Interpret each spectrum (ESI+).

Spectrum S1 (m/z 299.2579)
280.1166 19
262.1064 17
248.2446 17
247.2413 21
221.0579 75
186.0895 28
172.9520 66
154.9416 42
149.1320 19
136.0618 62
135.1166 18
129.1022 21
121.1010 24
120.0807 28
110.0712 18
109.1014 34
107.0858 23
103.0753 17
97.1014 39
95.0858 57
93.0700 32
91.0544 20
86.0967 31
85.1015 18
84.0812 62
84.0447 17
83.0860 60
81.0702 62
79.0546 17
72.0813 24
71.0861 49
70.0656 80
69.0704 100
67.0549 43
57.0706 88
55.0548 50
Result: Low-mass fragments fit 109.1014 C8H13+, 97.1014 C7H13+, 95.0858 C7H11+, 93.0700 C7H9+, 91.0544 C7H7+, 86.0967 C5H12N+, 85.1015 C6H13+, 84.0812 C5H10N+, 84.0447 C4H6NO+, 83.0860 C6H11+, 81.0702 C6H9+, 79.0546 C6H7+, 72.0813 C4H10N+, 71.0861 C5H11+, 70.0656 C4H8N+, 69.0704 C5H9+, 67.0549 C5H7+, 57.0706 C4H9+, 55.0548 C4H7+. Eluted at 45 s.

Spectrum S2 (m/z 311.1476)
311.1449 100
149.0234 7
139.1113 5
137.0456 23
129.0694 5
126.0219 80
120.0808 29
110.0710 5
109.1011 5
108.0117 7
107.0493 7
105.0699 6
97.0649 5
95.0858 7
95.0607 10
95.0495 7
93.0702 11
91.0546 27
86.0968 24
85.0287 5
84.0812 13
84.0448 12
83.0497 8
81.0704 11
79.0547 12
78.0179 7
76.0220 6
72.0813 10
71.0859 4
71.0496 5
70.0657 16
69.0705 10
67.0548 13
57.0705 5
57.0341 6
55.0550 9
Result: Low-mass fragments fit 129.0694 C10H9+, 120.0808 C8H10N+, 110.0710 C5H8N3+, 109.1011 C8H13+, 107.0493 C7H7O+, 105.0699 C8H9+, 95.0858 C7H11+, 95.0607 C5H7N2+, 95.0495 C6H7O+, 93.0702 C7H9+, 91.0546 C7H7+, 86.0968 C5H12N+, 85.0287 C4H5O2+, 84.0812 C5H10N+, 84.0448 C4H6NO+, 83.0497 C5H7O+, 81.0704 C6H9+, 79.0547 C6H7+, 72.0813 C4H10N+, 71.0859 C5H11+, 71.0496 C4H7O+, 70.0657 C4H8N+, 69.0705 C5H9+, 67.0548 C5H7+, 57.0705 C4H9+, 57.0341 C3H5O+, 55.0550 C4H7+. Eluted at 139 s.

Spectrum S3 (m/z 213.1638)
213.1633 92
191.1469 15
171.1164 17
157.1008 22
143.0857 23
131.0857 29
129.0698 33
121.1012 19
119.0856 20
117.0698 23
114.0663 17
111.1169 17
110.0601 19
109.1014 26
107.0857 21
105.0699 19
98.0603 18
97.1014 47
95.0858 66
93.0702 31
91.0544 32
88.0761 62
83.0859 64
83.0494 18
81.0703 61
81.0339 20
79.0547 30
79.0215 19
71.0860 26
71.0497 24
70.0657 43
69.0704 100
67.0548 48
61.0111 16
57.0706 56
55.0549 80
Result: Losses from the precursor: C3H6 to 171.1164, C4H8 to 157.1008. Low-mass fragments fit 171.1164 C13H15+, 157.1008 C12H13+, 143.0857 C11H11+, 131.0857 C10H11+, 129.0698 C10H9+, 121.1012 C9H13+, 119.0856 C9H11+, 117.0698 C9H9+, 109.1014 C8H13+, 107.0857 C8H11+, 105.0699 C8H9+, 95.0858 C7H11+, 93.0702 C7H9+, 91.0544 C7H7+, 83.0859 C6H11+, 81.0703 C6H9+, 79.0547 C6H7+, 71.0860 C5H11+, 69.0704 C5H9+, 67.0548 C5H7+, 57.0706 C4H9+, 55.0549 C4H7+. Eluted at 8 s.

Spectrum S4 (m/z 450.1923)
448.2004 22
431.2009 11
324.0858 10 C10H18N3O7S+
306.0750 42 C10H16N3O6S+
288.0642 14 C10H14N3O5S+
274.1026 31
256.0926 9 C10H14N3O5+
199.0712 26 C8H11N2O4+
195.0433 56 C5H11N2O4S+
184.0731 20 C9H12O4+•
181.0612 14 C8H9N2O3+
178.0172 14 C5H8NO4S+
177.0326 100
153.0656 23 C7H9N2O2+
145.0606 91 C5H9N2O3+
137.0454 18 C4H9O5+
131.0454 10 C4H7N2O3+
130.0498 96 C5H8NO3+
129.1022 23 C6H13N2O+
127.0502 15 C5H7N2O2+
120.0808 35 C8H10N+
112.0394 12 C5H6NO2+
110.0714 25 C5H8N3+
104.1073 12 C5H14NO+
99.0555 95 C4H7N2O+
92.0168 24 C2H6NOS+
86.0968 75 C5H12N+
85.0400 9 C3H5N2O+
84.0811 40 C5H10N+
84.0448 65 C4H6NO+
76.0398 15 C2H6NO2+
74.0064 13 C2H4NS+
72.0813 34 C4H10N+
70.0657 78 C4H8N+
56.0502 14 C3H6N+
55.0186 11 C3H3O+
Result: Ion formula probably C18H32N3O8S+. This scan alone may not settle the call. Eluted at 139 s.

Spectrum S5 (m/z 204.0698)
204.0683 13 precursor
188.0704 10
184.1330 8
178.0497 5
146.0600 8
145.0641 4
133.0317 9 C5H9O2S+ (C3H5NO lost)
130.0499 6 C5H8NO3+ (C3H6S lost)
126.0550 5 C6H8NO2+ (C2H6OS lost)
110.0603 11 C6H8NO+ (C2H6O2S lost)
109.1014 5 C8H13+ (HNO3S lost)
105.0702 4 C8H9+ (H5NO3S lost)
104.0532 4 C4H10NS+
95.0163 15 C2H7O2S+
93.0702 5 C7H9+
91.0545 8 C7H7+
88.0396 5 C3H6NO2+
87.0267 4 C4H7S+
86.0968 7 C5H12N+
85.0288 17 C4H5O2+
84.0812 5 C5H10N+
84.0448 6 C4H6NO+
82.0657 4 C5H8N+
81.0703 7 C6H9+
79.0548 6 C6H7+
77.0059 5 C2H5OS+
72.0813 8 C4H10N+
70.0657 4 C4H8N+
69.0704 4 C5H9+
67.0548 12 C5H7+
61.0113 12 C2H5S+
60.0451 100 C2H6NO+
57.0341 5 C3H5O+
56.9654 4
56.0502 6 C3H6N+
55.0550 6 C4H7+
Result: Ion formula probably C8H14NO3S+. This scan alone may not settle the call. Eluted at 129 s.

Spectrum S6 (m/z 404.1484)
361.1691 6
324.8478 7
308.0913 35 C10H18N3O6S+ (C6H8O lost)
233.0571 22
179.0481 67
172.9518 13
166.0860 13 C9H12NO2+
162.0217 34 C5H8NO3S+
152.0566 15 C4H10NO5+
144.0116 6 C5H6NO2S+
142.0321 6 C6H8NOS+
136.0617 18 C4H10NO4+
130.0497 28 C5H8NO3+
129.1021 23 C6H13N2O+
120.0805 29 C8H10N+
118.0860 6 C5H12NO2+
116.0706 12 C5H10NO2+
116.0166 20 C4H6NOS+
112.0506 12 C4H6N3O+
110.0713 28 C5H8N3+
109.0287 6 C6H5O2+
102.0552 12 C4H8NO2+
97.0651 100 C6H9O+
97.0286 79 C5H5O2+
86.0967 58 C5H12N+
84.0812 53 C5H10N+
84.0447 55 C4H6NO+
79.0546 13 C6H7+
76.0220 84 C2H6NS+
72.0813 57 C4H10N+
70.0657 63 C4H8N+
69.0703 12 C5H9+
67.0546 6 C5H7+
58.9958 16 C2H3S+
56.0502 6 C3H6N+
55.0549 7 C4H7+
Result: Likely formula C16H25N3O7S ([M+H]+, ion C16H26N3O7S+). Likely class: Carboxylic acids and derivatives. Eluted at 34 s.

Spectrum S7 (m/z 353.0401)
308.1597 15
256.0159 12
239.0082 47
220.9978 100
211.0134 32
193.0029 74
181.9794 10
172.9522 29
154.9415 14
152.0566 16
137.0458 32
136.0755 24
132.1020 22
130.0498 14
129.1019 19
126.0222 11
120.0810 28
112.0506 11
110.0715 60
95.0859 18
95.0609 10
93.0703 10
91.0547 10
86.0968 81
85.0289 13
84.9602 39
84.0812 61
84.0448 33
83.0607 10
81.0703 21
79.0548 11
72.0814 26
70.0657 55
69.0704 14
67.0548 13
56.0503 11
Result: Candidate ion formulas, none certain: C12H14N2NaO7S+ (score 0.08, explains 94%). Losses from the precursor: C5H8O4 to 220.9978. Low-mass fragments fit 130.0498 C5H8NO3+, 120.0810 C8H10N+, 112.0506 C4H6N3O+, 110.0715 C5H8N3+, 95.0859 C7H11+, 95.0609 C5H7N2+, 93.0703 C7H9+, 91.0547 C7H7+, 86.0968 C5H12N+, 85.0289 C4H5O2+, 84.0812 C5H10N+, 84.0448 C4H6NO+, 83.0607 C4H7N2+, 81.0703 C6H9+, 79.0548 C6H7+, 72.0814 C4H10N+, 70.0657 C4H8N+, 69.0704 C5H9+, 67.0548 C5H7+, 56.0503 C3H6N+. Eluted at 29 s.

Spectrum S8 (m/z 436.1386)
434.1878 53
418.1282 34 C16H24N3O8S+ (H2O lost)
400.1156 8
343.0953 33 C14H19N2O6S+ (C2H7NO3 lost)
308.0912 17 C10H18N3O6S+
289.0844 47 C11H17N2O5S+
271.0737 73
233.0574 23
179.0480 90
169.0967 10 C8H13N2O2+
168.0474 20 C8H10NOS+
166.0856 21 C9H12NO2+
162.0216 69
152.0565 10 C4H10NO5+
144.0108 22 C5H6NO2S+
142.0320 9 C6H8NOS+
137.0455 35 C4H9O5+
136.0616 8 C4H10NO4+
130.0497 26 C5H8NO3+
129.1021 9 C6H13N2O+
127.0863 21 C6H11N2O+
120.0810 38 C8H10N+
116.0165 41 C4H6NOS+
111.0443 69 C6H7O2+
110.0715 18 C5H8N3+
108.0445 8 C6H6NO+
86.0967 23 C5H12N+
84.0813 33 C5H10N+
84.0448 66 C4H6NO+
83.0496 83 C5H7O+
76.0220 100 C2H6NS+
72.0813 33 C4H10N+
70.0657 61 C4H8N+
58.9955 18 C2H3S+
56.0501 9 C3H6N+
55.0549 18 C4H7+
Result: Likely formula C16H25N3O9S ([M+H]+, ion C16H26N3O9S+). Likely class: Carboxylic acids and derivatives. Eluted at 34 s.

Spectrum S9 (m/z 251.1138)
251.1126 32 precursor
249.1846 5
234.9508 7
228.9129 8
226.9226 7
201.0060 7
200.9181 9
172.9519 10
166.0857 7
154.9417 7
137.0456 100 C5H5N4O+
136.0613 10
135.1167 4
123.1167 4 C9H15+
120.0808 23 C8H10N+
119.0857 5 C9H11+
109.1011 7 C8H13+
107.0855 5 C8H11+
105.0699 7 C8H9+
97.0652 13 C6H9O+
95.0859 12 C7H11+
95.0494 5 C6H7O+
93.0702 8 C7H9+
91.0546 7 C7H7+
86.0968 5 C5H12N+
84.9601 6
84.0811 5 C5H10N+
83.0859 6 C6H11+
81.0704 16 C6H9+
79.0546 8 C6H7+
70.0655 7 C4H8N+
69.0704 18 C5H9+
67.0548 12 C5H7+
57.0705 6 C4H9+
56.9655 6
55.0549 5 C4H7+
Result: Ion formula probably C11H15N4O3+. This scan alone may not settle the call. Eluted at 88 s.

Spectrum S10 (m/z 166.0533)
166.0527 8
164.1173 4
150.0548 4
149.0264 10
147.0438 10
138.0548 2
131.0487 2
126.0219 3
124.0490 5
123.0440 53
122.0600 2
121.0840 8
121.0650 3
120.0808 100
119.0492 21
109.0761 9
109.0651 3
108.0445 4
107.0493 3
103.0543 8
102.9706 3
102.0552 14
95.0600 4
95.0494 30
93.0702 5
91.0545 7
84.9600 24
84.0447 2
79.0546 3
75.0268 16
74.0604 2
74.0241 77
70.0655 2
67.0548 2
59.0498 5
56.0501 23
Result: Losses from the precursor: NH3 to 149.0264. Low-mass fragments fit 103.0543 C8H7+, 102.0552 C4H8NO2+, 91.0545 C7H7+, 74.0241 C2H4NO2+, 56.0501 C3H6N+. Eluted at 20 s.

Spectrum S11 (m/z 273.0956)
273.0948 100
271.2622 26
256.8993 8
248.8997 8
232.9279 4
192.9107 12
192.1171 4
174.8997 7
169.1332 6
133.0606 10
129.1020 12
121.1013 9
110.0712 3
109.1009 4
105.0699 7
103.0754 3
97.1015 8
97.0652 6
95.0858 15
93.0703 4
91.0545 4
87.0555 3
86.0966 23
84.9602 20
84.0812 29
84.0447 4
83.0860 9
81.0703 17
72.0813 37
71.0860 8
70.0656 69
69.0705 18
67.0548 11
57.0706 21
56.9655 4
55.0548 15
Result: Low-mass fragments fit 121.1013 C9H13+, 109.1009 C8H13+, 105.0699 C8H9+, 97.1015 C7H13+, 97.0652 C6H9O+, 95.0858 C7H11+, 93.0703 C7H9+, 91.0545 C7H7+, 86.0966 C5H12N+, 84.0812 C5H10N+, 84.0447 C4H6NO+, 83.0860 C6H11+, 81.0703 C6H9+, 72.0813 C4H10N+, 71.0860 C5H11+, 70.0656 C4H8N+, 69.0705 C5H9+, 67.0548 C5H7+, 57.0706 C4H9+, 55.0548 C4H7+. Eluted at 119 s.

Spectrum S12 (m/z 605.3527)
456.2465 8 C20H34N5O7+
438.2356 4 C19H36NO10+
357.1753 7
201.1235 7 C9H17N2O3+
187.1076 13 C8H15N2O3+
184.0733 7
173.1280 6 C8H17N2O2+
171.0763 6 C7H11N2O3+
159.1125 31 C7H15N2O2+
159.0915 8 C10H11N2+
141.1019 4 C7H13N2O+
136.0758 12 C8H10NO+
132.1018 7 C6H14NO2+
130.0650 5 C9H8N+
129.1022 32 C6H13N2O+
127.0867 8 C6H11N2O+
120.0809 15 C8H10N+
116.0707 6 C5H10NO2+
115.0866 4 C5H11N2O+
114.0913 5 C6H12NO+
110.0714 32 C5H8N3+
102.0552 9 C4H8NO2+
101.0714 4 C4H9N2O+
91.0546 5 C7H7+
88.0397 5 C3H6NO2+
87.0557 7 C3H7N2O+
86.0968 70 C5H12N+
84.0812 51 C5H10N+
84.0448 20 C4H6NO+
83.0608 4 C4H7N2+
74.0605 7 C3H8NO+
72.0813 83 C4H10N+
70.0657 100 C4H8N+
60.0450 11 C2H6NO+
56.0502 11 C3H6N+
55.0549 9 C4H7+
Result: Likely formula C26H48N6O10 ([M+H]+, ion C26H49N6O10+). Eluted at 138 s.

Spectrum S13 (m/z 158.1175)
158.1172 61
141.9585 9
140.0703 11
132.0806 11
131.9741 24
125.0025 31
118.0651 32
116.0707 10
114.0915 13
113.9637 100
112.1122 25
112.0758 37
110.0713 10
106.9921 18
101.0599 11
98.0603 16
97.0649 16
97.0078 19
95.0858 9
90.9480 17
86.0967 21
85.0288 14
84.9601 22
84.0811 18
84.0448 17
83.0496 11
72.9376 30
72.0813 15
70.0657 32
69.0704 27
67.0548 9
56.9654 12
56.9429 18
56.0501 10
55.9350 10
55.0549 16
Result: Ion formula C8H16NO2+; adduct and structure open. Possibly formed in the source. Eluted at 28 s.

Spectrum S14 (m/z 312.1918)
312.1907 54 precursor
288.9275 11
266.1861 14 C14H24N3O2+ (CH2O2 lost)
260.9327 3
156.0766 7 C6H10N3O2+
149.0229 36 C8H5O3+
135.1166 2
129.1022 4
120.0811 7 C8H10N+
119.0862 2
110.0715 36 C5H8N3+
109.1014 8 C8H13+
97.1015 7 C7H13+
97.0651 2
95.0858 16 C7H11+
93.0703 9 C7H9+
92.0579 4
91.0546 100 C7H7+
86.0970 3
85.1017 3
84.9600 6
84.0812 8 C5H10N+
84.0448 3
83.0861 9 C6H11+
83.0611 4
81.0703 15 C6H9+
79.0549 9 C6H7+
72.0813 10 C4H10N+
71.0861 16 C5H11+
70.0657 17 C4H8N+
69.0705 17 C5H9+
67.0547 13 C5H7+
57.0705 22 C4H9+
57.0342 4
56.9654 2
55.0550 9 C4H7+
Result: Likely formula C15H25N3O4 ([M+H]+, ion C15H26N3O4+). Eluted at 93 s.
Chance of each structure for C15H25N3O4 [M+H]+: O=C(CCCCCCCCO)NC(Cc1cnc[nH]1)C(=O)O (in silico) (0.07) | CCCCCCCC(O)C(=O)NC(Cc1cnc[nH]1)C(=O)O (in silico) (0.06) | not listed (0.87)

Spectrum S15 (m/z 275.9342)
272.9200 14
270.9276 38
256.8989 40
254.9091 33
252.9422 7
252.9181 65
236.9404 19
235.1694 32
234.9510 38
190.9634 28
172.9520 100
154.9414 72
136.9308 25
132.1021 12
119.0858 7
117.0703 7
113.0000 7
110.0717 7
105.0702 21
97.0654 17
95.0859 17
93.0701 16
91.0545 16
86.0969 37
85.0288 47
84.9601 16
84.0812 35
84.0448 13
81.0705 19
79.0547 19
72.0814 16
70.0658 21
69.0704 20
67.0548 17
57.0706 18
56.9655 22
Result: Low-mass fragments fit 72.0814 C4H10N+, 70.0658 C4H8N+, 69.0704 C5H9+, 67.0548 C5H7+, 57.0706 C4H9+. Eluted at 63 s.

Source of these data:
Organism or sample type: Mus musculus
MS platform: Q Exactive Plus
Preparation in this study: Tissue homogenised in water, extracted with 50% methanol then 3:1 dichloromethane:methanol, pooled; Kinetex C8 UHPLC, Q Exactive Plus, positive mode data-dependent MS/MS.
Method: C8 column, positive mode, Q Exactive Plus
Treatment: infected, benznidazole
Material: oesophagus
Time: 17 days after infection
Health: acute Chagas disease
Strain: C3H/HeJ
Data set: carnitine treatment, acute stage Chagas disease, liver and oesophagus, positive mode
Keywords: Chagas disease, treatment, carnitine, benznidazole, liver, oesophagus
